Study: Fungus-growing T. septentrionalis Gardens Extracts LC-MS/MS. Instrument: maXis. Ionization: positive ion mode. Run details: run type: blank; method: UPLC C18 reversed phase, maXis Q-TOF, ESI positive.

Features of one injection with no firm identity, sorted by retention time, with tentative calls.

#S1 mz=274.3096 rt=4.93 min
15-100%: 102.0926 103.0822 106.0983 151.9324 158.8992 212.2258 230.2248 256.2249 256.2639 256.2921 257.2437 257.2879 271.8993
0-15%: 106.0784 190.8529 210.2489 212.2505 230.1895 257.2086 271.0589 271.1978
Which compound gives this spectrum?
No confident formula. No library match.

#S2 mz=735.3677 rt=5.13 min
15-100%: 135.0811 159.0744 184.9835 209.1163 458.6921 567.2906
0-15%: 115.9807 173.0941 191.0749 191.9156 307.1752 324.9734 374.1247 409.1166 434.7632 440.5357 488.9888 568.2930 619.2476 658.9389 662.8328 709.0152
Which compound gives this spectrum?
Tentative composition C42H55O11+. This scan alone may not settle the call.

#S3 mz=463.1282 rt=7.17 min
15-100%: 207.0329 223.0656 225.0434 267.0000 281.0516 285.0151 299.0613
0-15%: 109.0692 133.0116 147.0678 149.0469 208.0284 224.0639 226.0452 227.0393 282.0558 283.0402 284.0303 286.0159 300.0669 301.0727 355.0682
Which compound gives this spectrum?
No confident formula. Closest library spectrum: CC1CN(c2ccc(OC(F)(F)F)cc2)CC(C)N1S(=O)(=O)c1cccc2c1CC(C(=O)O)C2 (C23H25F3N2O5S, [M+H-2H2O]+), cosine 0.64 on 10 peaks; too weak to name it.

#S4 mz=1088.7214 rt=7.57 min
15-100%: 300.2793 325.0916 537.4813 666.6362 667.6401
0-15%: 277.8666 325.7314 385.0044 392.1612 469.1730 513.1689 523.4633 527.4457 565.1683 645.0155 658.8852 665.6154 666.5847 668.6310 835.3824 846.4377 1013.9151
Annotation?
Likely formula C54H106NO18P ([M+H]+, ion C54H107NO18P+). (p = 0.75).
Peak assignments: m/z 392.1612 C20H27NO5P+ | m/z 666.5847 C37H81NO6P+
Ranked candidates for C54H106NO18P [M+H]+: MIPC t18:0/24:0, CCCCCCCCCCCCCCCCCCCCCCC(O)C(=O)NC(COP(=O)(O)OC1C(O)C(O)C(O)C(O)C1OC1OC(CO)C(O)C(O)C1O)C(O)C(O)CCCCCCCCCCCCCC (21%) | MIPC t20:0/22:0, CCCCCCCCCCCCCCCCCCCCC(O)C(=O)NC(COP(=O)(O)OC1C(O)C(O)C(O)C(O)C1OC1OC(CO)C(O)C(O)C1O)C(O)C(O)CCCCCCCCCCCCCCCC (13%) | something else (66%)

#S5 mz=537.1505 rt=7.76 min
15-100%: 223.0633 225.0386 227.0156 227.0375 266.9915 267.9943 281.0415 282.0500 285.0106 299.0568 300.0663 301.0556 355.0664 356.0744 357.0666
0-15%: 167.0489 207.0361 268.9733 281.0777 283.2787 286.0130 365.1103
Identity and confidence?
Likely siloxane background ion. This scan alone may not settle the call. (p = 0.92)

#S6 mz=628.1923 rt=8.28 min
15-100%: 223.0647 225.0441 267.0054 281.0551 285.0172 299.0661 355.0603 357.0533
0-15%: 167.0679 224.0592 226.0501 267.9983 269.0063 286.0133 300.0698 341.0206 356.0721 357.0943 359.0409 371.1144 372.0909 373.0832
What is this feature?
Likely siloxane background ion. This scan alone may not settle the call. (p = 0.93)

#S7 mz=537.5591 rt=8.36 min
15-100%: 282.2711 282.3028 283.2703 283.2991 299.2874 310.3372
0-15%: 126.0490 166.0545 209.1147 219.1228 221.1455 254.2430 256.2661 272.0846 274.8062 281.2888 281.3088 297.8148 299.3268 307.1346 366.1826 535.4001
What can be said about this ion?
Tentative composition C36H73O2+. Some main peaks are unassigned, so the spectrum may be mixed.

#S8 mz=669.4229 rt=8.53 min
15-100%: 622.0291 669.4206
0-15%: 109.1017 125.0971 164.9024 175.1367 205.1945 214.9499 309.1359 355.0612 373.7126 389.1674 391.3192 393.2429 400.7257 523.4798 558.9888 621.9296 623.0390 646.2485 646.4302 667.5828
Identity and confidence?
By mass alone: 125.0971 C8H13O+, 109.1017 C8H13+. No confident formula. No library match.

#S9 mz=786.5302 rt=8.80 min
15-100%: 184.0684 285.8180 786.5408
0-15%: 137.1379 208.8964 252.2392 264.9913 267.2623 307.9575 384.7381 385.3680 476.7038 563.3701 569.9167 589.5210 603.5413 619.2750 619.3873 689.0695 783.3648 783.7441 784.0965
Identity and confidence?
Tentative composition C42H77NO10P+. Some main peaks are unassigned, so the spectrum may be mixed.

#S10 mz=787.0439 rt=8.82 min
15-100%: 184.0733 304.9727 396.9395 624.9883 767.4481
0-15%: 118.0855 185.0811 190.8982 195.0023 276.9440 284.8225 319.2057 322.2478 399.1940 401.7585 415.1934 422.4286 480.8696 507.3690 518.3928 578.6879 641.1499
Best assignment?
Precursor loses C6H10O5 to 624.9883. By mass alone: 118.0855 C5H12NO2+. No confident formula. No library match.

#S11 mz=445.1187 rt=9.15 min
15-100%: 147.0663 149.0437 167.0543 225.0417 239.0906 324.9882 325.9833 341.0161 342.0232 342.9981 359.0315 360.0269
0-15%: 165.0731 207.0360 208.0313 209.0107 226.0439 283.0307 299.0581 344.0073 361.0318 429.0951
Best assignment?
Likely siloxane background ion. (p = 0.95)

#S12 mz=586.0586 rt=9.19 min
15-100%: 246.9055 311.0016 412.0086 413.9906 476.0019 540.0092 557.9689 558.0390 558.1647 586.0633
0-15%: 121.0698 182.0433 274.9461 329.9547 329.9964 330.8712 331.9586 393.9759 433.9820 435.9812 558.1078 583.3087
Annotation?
No confident formula. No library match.

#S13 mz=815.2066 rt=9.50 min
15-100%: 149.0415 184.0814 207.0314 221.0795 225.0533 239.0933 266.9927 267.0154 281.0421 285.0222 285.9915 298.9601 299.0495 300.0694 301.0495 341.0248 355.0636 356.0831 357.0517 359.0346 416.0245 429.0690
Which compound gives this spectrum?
Likely siloxane background ion. This scan alone may not settle the call. (p = 0.93)

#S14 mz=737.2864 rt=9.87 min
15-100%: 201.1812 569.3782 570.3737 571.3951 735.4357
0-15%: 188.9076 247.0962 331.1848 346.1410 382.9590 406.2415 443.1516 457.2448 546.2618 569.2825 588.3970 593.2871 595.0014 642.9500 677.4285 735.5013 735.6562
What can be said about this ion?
No confident formula. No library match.

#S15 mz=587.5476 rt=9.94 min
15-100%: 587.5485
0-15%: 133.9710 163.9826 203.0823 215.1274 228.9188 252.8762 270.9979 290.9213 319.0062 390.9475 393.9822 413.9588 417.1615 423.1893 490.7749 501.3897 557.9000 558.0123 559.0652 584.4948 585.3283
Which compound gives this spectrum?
Composition C36H72N2NaO2+; not identified further. This ion alone may not settle the call.
